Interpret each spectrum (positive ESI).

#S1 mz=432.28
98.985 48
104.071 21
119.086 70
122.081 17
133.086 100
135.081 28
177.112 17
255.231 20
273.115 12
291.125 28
Small ions: 122.081 C4H12NO3+, 119.086 C9H11+, 104.071 C4H10NO2+. RT = 1888 s

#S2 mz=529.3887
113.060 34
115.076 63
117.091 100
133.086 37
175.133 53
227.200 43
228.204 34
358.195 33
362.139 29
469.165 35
Small ions: 117.091 C6H13O2+, 115.076 C6H11O2+, 113.060 C6H9O2+. RT = 1889 s

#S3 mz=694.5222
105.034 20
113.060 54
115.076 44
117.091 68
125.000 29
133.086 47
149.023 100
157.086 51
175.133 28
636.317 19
Small ions: 117.091 C6H13O2+, 115.076 C6H11O2+, 113.060 C6H9O2+. RT = 1890 s

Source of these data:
Species: Theonella swinhoei
Mass spectrometer: Q Exactive
Study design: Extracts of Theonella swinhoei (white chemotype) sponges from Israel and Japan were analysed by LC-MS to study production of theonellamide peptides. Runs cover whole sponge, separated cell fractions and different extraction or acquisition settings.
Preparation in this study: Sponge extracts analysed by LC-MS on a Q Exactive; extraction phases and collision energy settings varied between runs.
Project: Theonella swinhoei (white chemotype)
